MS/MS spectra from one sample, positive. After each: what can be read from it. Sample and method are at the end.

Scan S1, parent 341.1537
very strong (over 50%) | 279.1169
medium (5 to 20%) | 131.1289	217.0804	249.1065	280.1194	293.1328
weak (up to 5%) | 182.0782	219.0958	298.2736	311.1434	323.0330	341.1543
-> Best ion formula, uncertain: C11H22N6NaO5+. Confidence 0.69. Retention time: 2.8 min.
Peak assignments: 131.1289 C5H15N4+; 182.0782 C7H13NNaO3+; 217.0804 C6H11N5O4+•; 219.0958 C7H12N6NaO+; 249.1065 C8H14N6NaO2+; 279.1169 C9H16N6NaO3+; 293.1328 C10H18N6NaO3+; 341.1543 C11H22N6NaO5+ precursor
Candidates for C11H22N6O5 [M+Na]+, with the chance of each: COCN(CO)c1nc(NCO)nc(N(COC)COC)n1 0.06; COCN(CO)c1nc(N(C)CO)nc(N(CO)COC)n1 (in silico) 0.04; COCNc1nc(N(CO)COC)nc(N(CO)COC)n1 0.03; none of these 0.87

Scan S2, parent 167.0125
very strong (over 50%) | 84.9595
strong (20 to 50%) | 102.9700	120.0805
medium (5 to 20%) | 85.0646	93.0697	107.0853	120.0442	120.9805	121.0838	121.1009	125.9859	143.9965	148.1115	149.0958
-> Probably not a sample metabolite as such: calcium adduct ion, CaC5H7N2O2+. A better scan would help confirm this. Confidence 0.84. Retention time: 2.8 min.

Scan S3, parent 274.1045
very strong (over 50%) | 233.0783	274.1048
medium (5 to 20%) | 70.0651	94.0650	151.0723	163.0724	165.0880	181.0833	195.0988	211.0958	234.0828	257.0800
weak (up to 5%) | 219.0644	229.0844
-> Best ion formula, uncertain: C13H17NNaO4+. Confidence 0.51. Retention time: 2.8 min.
Peak assignments: 70.0651 C4H8N+; 94.0650 C6H8N+; 151.0723 C7H12NaO2+; 163.0724 C8H12NaO2+; 165.0880 C8H14NaO2+; 181.0833 C8H14NaO3+; 211.0958 C11H15O4+; 219.0644 C12H11O4+; 233.0783 C11H14NaO4+; 274.1048 C13H17NNaO4+ precursor

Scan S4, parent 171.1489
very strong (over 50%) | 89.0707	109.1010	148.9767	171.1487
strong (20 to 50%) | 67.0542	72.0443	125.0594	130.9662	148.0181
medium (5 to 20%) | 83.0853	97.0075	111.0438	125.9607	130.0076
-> Ion C9H19N2O+, likely [M+H]+ of C9H18N2O; structure open. Retention time: 2.8 min.

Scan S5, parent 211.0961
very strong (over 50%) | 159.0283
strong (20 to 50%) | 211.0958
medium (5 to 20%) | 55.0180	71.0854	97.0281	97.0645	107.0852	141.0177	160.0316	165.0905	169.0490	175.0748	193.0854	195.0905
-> Ion C11H15O4+, likely [M+H]+ of C11H14O4; structure open. Some main peaks are unassigned, so the spectrum may be mixed. Retention time: 2.9 min.

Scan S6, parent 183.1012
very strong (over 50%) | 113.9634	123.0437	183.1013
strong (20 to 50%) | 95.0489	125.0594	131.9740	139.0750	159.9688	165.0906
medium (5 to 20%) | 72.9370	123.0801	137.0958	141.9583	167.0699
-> Ion C10H15O3+, likely [M+H]+ of C10H14O3; structure open. Confidence 0.79. Retention time: 2.9 min.
Peak assignments: 95.0489 C6H7O+; 123.0437 C7H7O2+; 123.0801 C8H11O+; 125.0594 C7H9O2+; 137.0958 C9H13O+; 139.0750 C8H11O2+; 165.0906 C10H13O2+; 167.0699 C9H11O3+; 183.1013 C10H15O3+ precursor

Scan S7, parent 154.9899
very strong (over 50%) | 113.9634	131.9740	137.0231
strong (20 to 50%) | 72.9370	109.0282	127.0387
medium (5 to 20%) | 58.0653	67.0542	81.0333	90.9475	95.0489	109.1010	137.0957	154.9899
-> Probably not a sample metabolite as such: iron adduct ion, FeC4H7N2O+. Confidence 0.93. Retention time: 2.9 min.

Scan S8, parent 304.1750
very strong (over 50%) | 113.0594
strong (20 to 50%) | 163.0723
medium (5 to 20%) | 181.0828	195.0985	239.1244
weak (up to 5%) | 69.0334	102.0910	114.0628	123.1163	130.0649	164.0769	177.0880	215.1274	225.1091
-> Tentatively C=C(C)C(=O)OCCOCCOCCOC(=O)C(=C)C (C14H22O6, [M+NH4]+). Confidence 0.59. Retention time: 2.9 min.
Peak assignments: 113.0594 C6H9O2+
Candidates for C14H22O6 [M+NH4]+, with the chance of each: C=C(C)C(=O)OCCOCCOCCOC(=O)C(=C)C 0.59; C=C(C)C(=O)OCCOC(C)OCCOC(=O)C(=C)C 0.03; none of these 0.38

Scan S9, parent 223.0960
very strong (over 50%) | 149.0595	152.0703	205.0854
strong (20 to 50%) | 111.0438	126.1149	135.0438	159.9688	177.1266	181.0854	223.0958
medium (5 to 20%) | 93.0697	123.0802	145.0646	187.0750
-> Ion formula C12H15O4+; adduct and structure open. Confidence 0.99. Retention time: 3.0 min.
Peak assignments: 93.0697 C7H9+; 111.0438 C6H7O2+; 123.0802 C8H11O+; 135.0438 C8H7O2+; 145.0646 C10H9O+; 149.0595 C9H9O2+; 181.0854 C10H13O3+; 187.0750 C12H11O2+; 205.0854 C12H13O3+; 223.0958 C12H15O4+ precursor

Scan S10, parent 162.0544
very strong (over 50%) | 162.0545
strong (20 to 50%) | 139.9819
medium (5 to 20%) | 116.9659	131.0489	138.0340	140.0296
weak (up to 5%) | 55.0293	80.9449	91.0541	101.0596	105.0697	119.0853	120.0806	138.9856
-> Best ion formula, uncertain: C9H8NO2+. Retention time: 3.0 min.

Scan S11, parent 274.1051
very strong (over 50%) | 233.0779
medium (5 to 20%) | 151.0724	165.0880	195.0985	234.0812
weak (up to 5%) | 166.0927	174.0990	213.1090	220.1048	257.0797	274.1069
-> Best ion formula, uncertain: C13H17NNaO4+. Confidence 0.51. Retention time: 3.0 min.
Peak assignments: 151.0724 C7H12NaO2+; 165.0880 C8H14NaO2+; 233.0779 C11H14NaO4+; 274.1069 C13H17NNaO4+ precursor

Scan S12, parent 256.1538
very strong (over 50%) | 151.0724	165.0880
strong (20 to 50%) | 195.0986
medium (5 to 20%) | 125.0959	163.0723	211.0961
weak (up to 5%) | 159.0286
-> Ion C13H22NO4+, likely [M+NH4]+ of C13H18O4; structure open. Some main peaks are unassigned, so the spectrum may be mixed. Retention time: 3.0 min.

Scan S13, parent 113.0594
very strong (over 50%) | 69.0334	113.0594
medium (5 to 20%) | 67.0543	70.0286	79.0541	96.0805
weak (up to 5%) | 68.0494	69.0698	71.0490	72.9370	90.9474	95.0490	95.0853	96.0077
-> Tentatively (Hydroxyethyl)methacrylate, C=C(C)C(=O)OCCO (C6H10O3, [M+H-H2O]+). Confidence 0.66. Retention time: 3.1 min.
Peak assignments: 67.0543 C5H7+; 69.0334 C4H5O+; 69.0698 C5H9+; 71.0490 C4H7O+; 95.0490 C6H7O+; 113.0594 C6H9O2+ precursor
Candidates for C6H10O3 [M+H-H2O]+, with the chance of each: (Hydroxyethyl)methacrylate, C=C(C)C(=O)OCCO 0.66; none of these 0.34

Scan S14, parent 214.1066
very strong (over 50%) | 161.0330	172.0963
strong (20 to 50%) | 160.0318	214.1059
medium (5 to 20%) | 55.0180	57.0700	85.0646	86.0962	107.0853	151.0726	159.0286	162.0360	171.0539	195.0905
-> Ion formula C10H16NO4+; adduct and structure open. A better scan would help confirm this. Retention time: 3.1 min.

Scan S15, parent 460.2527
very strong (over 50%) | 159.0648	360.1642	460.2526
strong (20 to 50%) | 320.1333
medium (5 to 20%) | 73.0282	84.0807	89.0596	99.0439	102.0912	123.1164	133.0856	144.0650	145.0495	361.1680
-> Ion C22H38NO9+, likely [M+H]+ of C22H37NO9; structure open. Confidence 0.78. Retention time: 3.2 min.
Peak assignments: 73.0282 C3H5O2+; 84.0807 C5H10N+; 89.0596 C4H9O2+; 99.0439 C5H7O2+; 102.0912 C5H12NO+; 123.1164 C9H15+; 133.0856 C6H13O3+; 144.0650 C6H10NO3+; 145.0495 C6H9O4+; 159.0648 C7H11O4+; 320.1333 C13H22NO8+; 360.1642 C16H26NO8+; 460.2526 C22H38NO9+ precursor
Candidates for C22H37NO9 [M+H]+, with the chance of each: COC(=O)CCC(=O)OCCOC(=O)CCC(=O)OCCN1C(C)(C)CC(O)CC1(C)C (in silico) 0.18; none of these 0.82

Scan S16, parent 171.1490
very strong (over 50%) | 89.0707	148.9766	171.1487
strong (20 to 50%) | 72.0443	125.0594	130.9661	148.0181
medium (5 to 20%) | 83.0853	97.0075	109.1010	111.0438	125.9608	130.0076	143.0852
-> Ion C9H19N2O+, likely [M+H]+ of C9H18N2O; structure open. Retention time: 3.2 min.

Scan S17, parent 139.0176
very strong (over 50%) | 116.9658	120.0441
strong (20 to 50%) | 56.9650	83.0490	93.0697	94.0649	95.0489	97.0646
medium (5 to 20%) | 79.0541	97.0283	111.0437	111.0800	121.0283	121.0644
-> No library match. No confident formula. Retention time: 3.2 min.

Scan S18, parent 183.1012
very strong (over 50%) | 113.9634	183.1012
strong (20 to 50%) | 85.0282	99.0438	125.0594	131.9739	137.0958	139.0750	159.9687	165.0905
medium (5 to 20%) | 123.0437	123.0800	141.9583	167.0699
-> Ion C10H15O3+, likely [M+H]+ of C10H14O3; structure open. Confidence 0.79. Retention time: 3.3 min.
Peak assignments: 85.0282 C4H5O2+; 99.0438 C5H7O2+; 123.0437 C7H7O2+; 123.0800 C8H11O+; 125.0594 C7H9O2+; 137.0958 C9H13O+; 139.0750 C8H11O2+; 165.0905 C10H13O2+; 167.0699 C9H11O3+; 183.1012 C10H15O3+ precursor
Candidates for C10H14O3 [M+H]+, with the chance of each: Ramulosin, CC1CC2CCCC(O)=C2C(=O)O1 0.10; none of these 0.90

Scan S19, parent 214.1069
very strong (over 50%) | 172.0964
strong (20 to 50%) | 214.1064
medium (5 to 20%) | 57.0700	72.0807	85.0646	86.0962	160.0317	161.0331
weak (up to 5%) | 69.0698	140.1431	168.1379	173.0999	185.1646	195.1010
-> Ion C10H16NO4+, likely [M+H]+ of C10H15NO4; structure open. Confidence 0.81. Retention time: 3.3 min.
Peak assignments: 57.0700 C4H9+; 69.0698 C5H9+; 72.0807 C4H10N+; 85.0646 C5H9O+; 86.0962 C5H12N+; 172.0964 C8H14NO3+; 214.1064 C10H16NO4+ precursor

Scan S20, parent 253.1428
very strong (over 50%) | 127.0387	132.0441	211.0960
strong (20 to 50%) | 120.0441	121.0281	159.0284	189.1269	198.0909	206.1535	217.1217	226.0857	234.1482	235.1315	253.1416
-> Best ion formula, uncertain: C14H21O4+. Confidence 0.85. Retention time: 3.3 min.
Peak assignments: 121.0281 C7H5O2+; 127.0387 C6H7O3+; 189.1269 C13H17O+; 211.0960 C11H15O4+; 217.1217 C14H17O2+; 235.1315 C14H19O3+; 253.1416 C14H21O4+ precursor
Candidates for C14H20O4 [M+H]+, with the chance of each: CC1CCCCC2C(=O)C=CC(O)C2CC(=O)O1 0.20; Pestalotioprolide F, CC1CCCC(O)C=CC=CC(O)C=CC(=O)O1 0.05; 3alpha-Hydroxyoreadone, CC1(C)C(O)CC(=O)C2C3C(=CCC21)COC3O 0.03; none of these 0.72

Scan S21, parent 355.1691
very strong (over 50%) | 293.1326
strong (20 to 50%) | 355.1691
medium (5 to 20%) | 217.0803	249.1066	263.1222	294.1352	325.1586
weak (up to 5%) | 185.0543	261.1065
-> Best ion formula, uncertain: C12H24N6NaO5+. Confidence 0.67. Retention time: 3.3 min.
Peak assignments: 249.1066 C8H14N6NaO2+; 263.1222 C9H16N6NaO2+; 293.1326 C10H18N6NaO3+; 325.1586 C11H22N6NaO4+; 355.1691 C12H24N6NaO5+ precursor
Candidates for C12H24N6O5 [M+Na]+, with the chance of each: COCN(COC)c1nc(NCO)nc(N(COC)COC)n1 0.20; COCNc1nc(N(CO)COC)nc(N(COC)COC)n1 0.15; none of these 0.65

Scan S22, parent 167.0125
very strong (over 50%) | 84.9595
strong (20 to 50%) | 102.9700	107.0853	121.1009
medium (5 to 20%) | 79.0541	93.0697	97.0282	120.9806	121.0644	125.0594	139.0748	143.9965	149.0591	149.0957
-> Reads as inorganic or metal-containing ion. A better scan would help confirm this. Confidence 0.78. Retention time: 3.3 min.

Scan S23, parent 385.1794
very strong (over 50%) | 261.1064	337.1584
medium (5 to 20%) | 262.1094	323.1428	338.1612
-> Best ion formula, uncertain: C13H26N6NaO6+. Confidence 0.67. Retention time: 3.4 min.
Peak assignments: 261.1064 C8H15N5O5+•; 323.1428 C11H20N6NaO4+; 337.1584 C12H22N6NaO4+
Candidates for C13H26N6O6 [M+Na]+, with the chance of each: COCN(COC)c1nc(N(CO)CO)nc(N(COC)COC)n1 0.32; COCN(CO)c1nc(N(CO)COC)nc(N(COC)COC)n1 0.12; none of these 0.56

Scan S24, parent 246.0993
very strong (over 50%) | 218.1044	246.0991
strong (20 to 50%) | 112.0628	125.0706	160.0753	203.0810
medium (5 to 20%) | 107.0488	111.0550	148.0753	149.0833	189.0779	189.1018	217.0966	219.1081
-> Reads as metal adduct ion. Confidence 0.54. Retention time: 3.4 min.

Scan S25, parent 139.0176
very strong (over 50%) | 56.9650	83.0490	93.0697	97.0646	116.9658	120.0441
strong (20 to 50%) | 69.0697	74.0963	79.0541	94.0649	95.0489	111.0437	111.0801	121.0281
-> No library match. No confident formula. Retention time: 3.4 min.

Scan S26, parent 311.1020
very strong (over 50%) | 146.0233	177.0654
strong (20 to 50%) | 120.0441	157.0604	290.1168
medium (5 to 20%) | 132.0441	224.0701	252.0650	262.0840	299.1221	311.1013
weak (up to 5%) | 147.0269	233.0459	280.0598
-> [M+H]+ of C17H14N2O4; a weak lead is Cyclopenol, CN1C(=O)c2ccccc2N=C(O)C12OC2c1cccc(O)c1 or something close to it. Class: Benzodiazepines. Confidence 0.63. Retention time: 3.5 min.
Peak assignments: 120.0441 C7H6NO+; 132.0441 C8H6NO+; 157.0604 C6H9N2O3+; 177.0654 C9H9N2O2+; 224.0701 C14H10NO2+; 252.0650 C15H10NO3+; 280.0598 C16H10NO4+; 311.1013 C17H15N2O4+ precursor
Candidates for C17H14N2O4 [M+H]+, with the chance of each: Cyclopenol, CN1C(=O)c2ccccc2N=C(O)C12OC2c1cccc(O)c1 0.48; CN1C(=O)c2ccccc2NC(=O)C12OC2c1ccc(O)cc1 (in silico) 0.03; none of these 0.49

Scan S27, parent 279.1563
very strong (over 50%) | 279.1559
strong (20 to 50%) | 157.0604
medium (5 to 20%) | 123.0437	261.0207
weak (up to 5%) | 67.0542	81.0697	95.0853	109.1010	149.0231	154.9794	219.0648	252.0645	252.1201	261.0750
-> Best ion formula, uncertain: C14H24NaO4+. This ion alone may not settle the call. Retention time: 3.6 min.

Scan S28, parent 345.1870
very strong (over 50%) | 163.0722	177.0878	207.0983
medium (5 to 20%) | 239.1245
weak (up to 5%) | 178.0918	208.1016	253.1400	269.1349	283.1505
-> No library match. No confident formula. Retention time: 3.8 min.

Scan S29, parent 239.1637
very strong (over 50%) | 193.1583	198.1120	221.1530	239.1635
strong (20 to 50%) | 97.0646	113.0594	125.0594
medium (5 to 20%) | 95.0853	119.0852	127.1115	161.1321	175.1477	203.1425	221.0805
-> Ion formula C14H23O3+; adduct and structure open. Confidence 1.00. Retention time: 4.0 min.
Peak assignments: 95.0853 C7H11+; 97.0646 C6H9O+; 113.0594 C6H9O2+; 119.0852 C9H11+; 125.0594 C7H9O2+; 127.1115 C8H15O+; 161.1321 C12H17+; 175.1477 C13H19+; 193.1583 C13H21O+; 203.1425 C14H19O+; 221.1530 C14H21O2+; 239.1635 C14H23O3+ precursor
Candidates for C14H22O3 [M+H]+, with the chance of each: 3,4-Dimethyl-5-pentyl-2-furanpropanoic acid, CCCCCc1oc(CCC(=O)O)c(C)c1C 0.07; none of these 0.93

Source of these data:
Study organism: Alternaria
Mass spectrometer: Q Exactive
Method: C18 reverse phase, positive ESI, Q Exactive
Extract: ethyl acetate
Material: fungal culture extract
Time: 3 weeks
Study: Chemical and Genetic Fungal Diversity
